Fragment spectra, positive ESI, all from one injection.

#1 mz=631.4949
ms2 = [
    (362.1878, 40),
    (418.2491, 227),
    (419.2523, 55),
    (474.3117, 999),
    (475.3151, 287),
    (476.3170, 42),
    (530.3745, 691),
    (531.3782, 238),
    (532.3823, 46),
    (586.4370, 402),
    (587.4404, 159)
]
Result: Ion formula probably C37H68NaO6+. This scan alone may not settle the call. Much of the strong signal is not assigned to this ion. Observed at 580 s.

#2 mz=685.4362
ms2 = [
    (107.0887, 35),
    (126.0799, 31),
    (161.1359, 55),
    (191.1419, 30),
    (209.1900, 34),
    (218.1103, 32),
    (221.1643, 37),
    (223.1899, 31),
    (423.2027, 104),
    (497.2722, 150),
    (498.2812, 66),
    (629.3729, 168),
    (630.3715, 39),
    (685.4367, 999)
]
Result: Ion formula probably C42H63NaO4P+. This ion alone may not settle the call. Observed at 590 s.

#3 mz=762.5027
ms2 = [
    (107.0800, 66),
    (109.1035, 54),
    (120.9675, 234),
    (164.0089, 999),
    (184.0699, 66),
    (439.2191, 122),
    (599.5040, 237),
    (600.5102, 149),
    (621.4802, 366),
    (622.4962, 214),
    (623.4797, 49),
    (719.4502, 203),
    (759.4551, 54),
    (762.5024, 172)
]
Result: Ion formula probably C41H74NNaO8P+. Observed at 595 s.

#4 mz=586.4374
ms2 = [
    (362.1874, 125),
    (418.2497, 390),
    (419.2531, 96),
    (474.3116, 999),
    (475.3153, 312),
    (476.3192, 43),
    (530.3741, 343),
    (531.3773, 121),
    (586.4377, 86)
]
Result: Ion C36H61NO3P+, likely [M+H]+ of C36H60NO3P; structure open. Observed at 581 s.
Ranked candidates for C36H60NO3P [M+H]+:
  0.11 CCCCN(CCCC)P(=O)(Oc1ccc(C(C)(C)C)cc1C(C)(C)C)Oc1ccc(C(C)(C)C)cc1C(C)(C)C (in silico)
  0.03 CC(C)(C)c1cc(C(C)(C)C)c(OP(N)(=O)Oc2c(C(C)(C)C)cc(C(C)(C)C)cc2C(C)(C)C)c(C(C)(C)C)c1 (in silico)
  0.86 none of these

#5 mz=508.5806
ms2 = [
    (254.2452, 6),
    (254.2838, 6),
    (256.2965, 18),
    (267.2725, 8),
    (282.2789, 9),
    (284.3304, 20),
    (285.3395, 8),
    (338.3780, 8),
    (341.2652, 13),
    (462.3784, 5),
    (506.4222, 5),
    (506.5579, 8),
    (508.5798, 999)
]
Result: Composition C35H74N+; not identified further. Observed at 586 s.

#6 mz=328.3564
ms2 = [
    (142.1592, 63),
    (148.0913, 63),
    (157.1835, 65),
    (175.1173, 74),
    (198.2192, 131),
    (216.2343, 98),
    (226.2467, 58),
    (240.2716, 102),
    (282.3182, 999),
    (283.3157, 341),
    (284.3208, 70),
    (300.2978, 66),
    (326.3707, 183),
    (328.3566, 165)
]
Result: Ion C21H46NO+, likely [M+H]+ of C21H45NO; structure open. This scan alone may not settle the call. Observed at 601 s.

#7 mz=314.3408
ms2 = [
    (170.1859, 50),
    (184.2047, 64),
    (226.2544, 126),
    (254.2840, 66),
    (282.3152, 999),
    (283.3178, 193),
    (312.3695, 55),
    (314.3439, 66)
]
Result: Ion formula probably C20H44NO+. This scan alone may not settle the call. Observed at 584 s.

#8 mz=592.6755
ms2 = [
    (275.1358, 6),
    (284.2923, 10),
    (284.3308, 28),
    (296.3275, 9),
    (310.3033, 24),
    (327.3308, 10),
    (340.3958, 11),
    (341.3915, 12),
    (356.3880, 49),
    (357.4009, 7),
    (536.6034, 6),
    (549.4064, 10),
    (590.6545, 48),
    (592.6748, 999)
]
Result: Composition C41H86N+; not identified further. This scan alone may not settle the call. Observed at 599 s.

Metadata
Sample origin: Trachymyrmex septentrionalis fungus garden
Mass spectrometer: maXis
This injection: method: C18 reversed phase, ESI positive, maXis Q-TOF; material: fungus garden; extract: dichloromethane:methanol 2:1
Dataset: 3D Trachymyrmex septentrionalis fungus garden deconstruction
